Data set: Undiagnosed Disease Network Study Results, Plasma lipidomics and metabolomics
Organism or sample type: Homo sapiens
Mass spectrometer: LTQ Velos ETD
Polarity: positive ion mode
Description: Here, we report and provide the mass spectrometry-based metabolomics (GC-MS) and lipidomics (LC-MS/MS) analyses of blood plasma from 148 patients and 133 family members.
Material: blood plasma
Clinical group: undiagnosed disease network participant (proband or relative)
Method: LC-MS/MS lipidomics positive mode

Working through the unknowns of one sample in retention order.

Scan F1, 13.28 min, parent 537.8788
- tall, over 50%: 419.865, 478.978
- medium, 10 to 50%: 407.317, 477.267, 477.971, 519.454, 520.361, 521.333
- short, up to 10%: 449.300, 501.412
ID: Likely inorganic or metal-containing ion. A better scan would help confirm this.

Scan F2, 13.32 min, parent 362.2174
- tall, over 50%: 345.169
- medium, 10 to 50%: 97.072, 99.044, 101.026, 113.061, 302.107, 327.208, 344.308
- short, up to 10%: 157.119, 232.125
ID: Low-mass fragments fit 99.044 C5H7O2+.

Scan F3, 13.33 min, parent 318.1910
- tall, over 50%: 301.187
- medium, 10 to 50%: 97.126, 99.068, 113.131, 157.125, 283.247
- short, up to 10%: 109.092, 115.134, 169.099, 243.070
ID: Ion formula C15H28NO6+; adduct and structure open. A better scan would help confirm this.

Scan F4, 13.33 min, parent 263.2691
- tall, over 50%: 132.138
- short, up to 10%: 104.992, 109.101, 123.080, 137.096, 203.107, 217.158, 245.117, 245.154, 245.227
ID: Tentative composition C14H35N2O2+.
Assigned peaks: 132.138 C7H18NO+

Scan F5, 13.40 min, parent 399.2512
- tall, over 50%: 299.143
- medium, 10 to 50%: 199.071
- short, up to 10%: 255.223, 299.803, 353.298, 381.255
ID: Ion formula C18H40O7P+; adduct and structure open. A better scan would help confirm this. Some main peaks are unassigned, so the spectrum may be mixed.

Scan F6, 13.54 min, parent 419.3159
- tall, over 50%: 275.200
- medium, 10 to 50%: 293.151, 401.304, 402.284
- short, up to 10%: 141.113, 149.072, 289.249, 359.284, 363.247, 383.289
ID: Ion formula C26H43O4+; adduct and structure open.

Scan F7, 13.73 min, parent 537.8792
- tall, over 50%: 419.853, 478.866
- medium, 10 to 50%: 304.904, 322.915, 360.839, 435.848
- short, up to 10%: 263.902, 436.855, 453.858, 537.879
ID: Likely inorganic or metal-containing ion.

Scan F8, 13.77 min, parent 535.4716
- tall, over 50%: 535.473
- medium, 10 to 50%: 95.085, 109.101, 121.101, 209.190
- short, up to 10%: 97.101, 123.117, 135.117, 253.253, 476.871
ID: Tentative composition C34H63O4+.
Assigned peaks: 535.473 C34H63O4+ (precursor) | 253.253 C17H33O+ | 209.190 C14H25O+ | 135.117 C10H15+ | 123.117 C9H15+ | 121.101 C9H13+ | 109.101 C8H13+ | 97.101 C7H13+ | 95.085 C7H11+

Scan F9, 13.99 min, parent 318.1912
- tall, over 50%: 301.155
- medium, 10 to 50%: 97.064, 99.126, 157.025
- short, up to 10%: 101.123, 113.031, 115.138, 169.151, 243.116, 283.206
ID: Ion formula C15H28NO6+; adduct and structure open. A better scan would help confirm this. Some main peaks are unassigned, so the spectrum may be mixed.

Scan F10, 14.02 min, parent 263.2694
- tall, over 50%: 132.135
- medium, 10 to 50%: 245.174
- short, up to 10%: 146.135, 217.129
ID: Tentative composition C14H35N2O2+. A better scan would help confirm this. Some main peaks are unassigned, so the spectrum may be mixed.

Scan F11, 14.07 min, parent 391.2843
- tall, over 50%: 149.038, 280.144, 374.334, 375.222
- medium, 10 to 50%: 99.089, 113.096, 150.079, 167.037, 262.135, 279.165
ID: Tentative composition C24H39O4+. Some main peaks are unassigned, so the spectrum may be mixed.

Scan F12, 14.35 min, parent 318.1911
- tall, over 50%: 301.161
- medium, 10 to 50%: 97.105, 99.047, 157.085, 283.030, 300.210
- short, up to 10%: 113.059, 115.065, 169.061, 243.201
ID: Tentative composition C15H28NO6+.

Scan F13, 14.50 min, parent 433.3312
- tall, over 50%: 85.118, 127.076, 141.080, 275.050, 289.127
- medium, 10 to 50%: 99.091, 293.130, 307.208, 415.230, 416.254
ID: Tentative composition C27H45O4+. Some main peaks are unassigned, so the spectrum may be mixed.

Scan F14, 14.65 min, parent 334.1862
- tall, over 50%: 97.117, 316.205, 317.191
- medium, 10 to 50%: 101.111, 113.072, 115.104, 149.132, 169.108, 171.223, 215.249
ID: Low-mass fragments fit 169.108 C7H13N4O+.

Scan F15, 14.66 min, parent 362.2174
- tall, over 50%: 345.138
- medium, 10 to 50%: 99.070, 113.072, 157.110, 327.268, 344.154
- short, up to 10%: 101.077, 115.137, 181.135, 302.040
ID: Ion formula C17H32NO7+; adduct and structure open. A better scan would help confirm this.

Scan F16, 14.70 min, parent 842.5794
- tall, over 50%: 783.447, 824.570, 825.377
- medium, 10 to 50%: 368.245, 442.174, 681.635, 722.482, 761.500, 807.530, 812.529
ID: Tentative composition C50H76N5O6+. Another ion of the same compound would help confirm this.

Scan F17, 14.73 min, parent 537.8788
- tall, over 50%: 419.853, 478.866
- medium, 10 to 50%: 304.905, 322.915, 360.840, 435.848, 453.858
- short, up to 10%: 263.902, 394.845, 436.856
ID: Likely inorganic or metal-containing ion.

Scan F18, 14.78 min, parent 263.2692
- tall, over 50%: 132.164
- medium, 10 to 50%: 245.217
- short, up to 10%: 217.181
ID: Tentative composition C14H35N2O2+. A better scan would help confirm this. Some main peaks are unassigned, so the spectrum may be mixed.

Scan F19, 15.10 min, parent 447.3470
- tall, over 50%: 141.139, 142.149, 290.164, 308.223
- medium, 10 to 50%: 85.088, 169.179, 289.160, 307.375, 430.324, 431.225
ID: Tentative composition C28H47O4+. A better scan would help confirm this. Some main peaks are unassigned, so the spectrum may be mixed.

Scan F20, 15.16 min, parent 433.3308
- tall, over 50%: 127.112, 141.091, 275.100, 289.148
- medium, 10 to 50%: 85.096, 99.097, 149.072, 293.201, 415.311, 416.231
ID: Low-mass fragments fit 141.091 C8H13O2+, 127.112 C8H15O+.

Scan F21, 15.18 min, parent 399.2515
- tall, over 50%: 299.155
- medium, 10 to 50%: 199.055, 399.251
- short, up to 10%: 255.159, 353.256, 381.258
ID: Ion formula C18H40O7P+; adduct and structure open. A better scan would help confirm this. Some main peaks are unassigned, so the spectrum may be mixed.

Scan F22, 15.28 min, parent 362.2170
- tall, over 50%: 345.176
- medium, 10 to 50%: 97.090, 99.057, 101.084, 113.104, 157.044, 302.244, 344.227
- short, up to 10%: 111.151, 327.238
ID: Ion formula C17H32NO7+; adduct and structure open. A better scan would help confirm this.

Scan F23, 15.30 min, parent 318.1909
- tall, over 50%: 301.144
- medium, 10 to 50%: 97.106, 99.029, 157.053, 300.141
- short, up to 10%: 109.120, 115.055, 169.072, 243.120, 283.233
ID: Ion formula C15H28NO6+; adduct and structure open. A better scan would help confirm this. Some main peaks are unassigned, so the spectrum may be mixed.

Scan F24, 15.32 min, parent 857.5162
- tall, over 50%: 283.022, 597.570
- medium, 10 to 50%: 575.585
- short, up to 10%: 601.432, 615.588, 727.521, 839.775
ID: Ion formula C43H79NaO13P+; adduct and structure open. A better scan would help confirm this.

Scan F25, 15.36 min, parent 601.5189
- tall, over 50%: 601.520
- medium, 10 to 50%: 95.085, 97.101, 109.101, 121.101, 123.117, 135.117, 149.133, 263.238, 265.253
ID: C39H69O4+; most likely C39H70O5 as [M+H-H2O]+. No structure assigned.
Assigned peaks: 601.520 C39H69O4+ (precursor) | 265.253 C18H33O+ | 263.238 C18H31O+ | 149.133 C11H17+ | 135.117 C10H15+ | 123.117 C9H15+ | 121.101 C9H13+ | 109.101 C8H13+ | 97.101 C7H13+ | 95.085 C7H11+

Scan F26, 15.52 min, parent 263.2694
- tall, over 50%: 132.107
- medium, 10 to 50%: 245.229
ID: Tentative composition C14H35N2O2+. A better scan would help confirm this. Some main peaks are unassigned, so the spectrum may be mixed.

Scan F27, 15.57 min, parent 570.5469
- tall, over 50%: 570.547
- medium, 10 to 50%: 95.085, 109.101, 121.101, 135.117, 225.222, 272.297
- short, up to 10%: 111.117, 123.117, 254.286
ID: Low-mass fragments fit 135.117 C10H15+, 123.117 C9H15+, 121.101 C9H13+, 111.117 C8H15+, 109.101 C8H13+, 95.085 C7H11+.

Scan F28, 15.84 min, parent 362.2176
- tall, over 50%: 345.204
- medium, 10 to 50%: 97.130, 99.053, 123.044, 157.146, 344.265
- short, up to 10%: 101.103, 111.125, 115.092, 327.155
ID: Ion formula C17H32NO7+; adduct and structure open. A better scan would help confirm this.

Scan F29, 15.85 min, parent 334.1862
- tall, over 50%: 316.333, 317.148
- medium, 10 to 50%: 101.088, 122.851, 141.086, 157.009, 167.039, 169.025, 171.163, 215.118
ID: No confident match or formula.

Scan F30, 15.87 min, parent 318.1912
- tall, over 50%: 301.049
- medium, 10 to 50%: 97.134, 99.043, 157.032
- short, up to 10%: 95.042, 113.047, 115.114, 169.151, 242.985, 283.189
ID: Ion formula C15H28NO6+; adduct and structure open. A better scan would help confirm this. Some main peaks are unassigned, so the spectrum may be mixed.

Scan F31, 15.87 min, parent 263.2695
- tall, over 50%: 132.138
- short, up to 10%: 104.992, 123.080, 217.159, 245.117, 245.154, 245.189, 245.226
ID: Tentative composition C14H35N2O2+.
Assigned peaks: 132.138 C7H18NO+

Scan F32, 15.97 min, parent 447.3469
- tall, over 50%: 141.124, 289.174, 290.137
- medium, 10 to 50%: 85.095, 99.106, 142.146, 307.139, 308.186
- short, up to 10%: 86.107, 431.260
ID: Tentative composition C28H47O4+. A better scan would help confirm this. Some main peaks are unassigned, so the spectrum may be mixed.

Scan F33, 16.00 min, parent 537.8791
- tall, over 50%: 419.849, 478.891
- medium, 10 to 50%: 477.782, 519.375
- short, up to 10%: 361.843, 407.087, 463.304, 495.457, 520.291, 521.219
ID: Likely inorganic or metal-containing ion. A better scan would help confirm this.

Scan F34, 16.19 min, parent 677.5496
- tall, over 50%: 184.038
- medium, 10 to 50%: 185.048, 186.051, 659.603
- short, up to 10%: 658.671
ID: Tentative composition C37H76N2O6P+. What was isolated is the M+2 isotope of that ion.
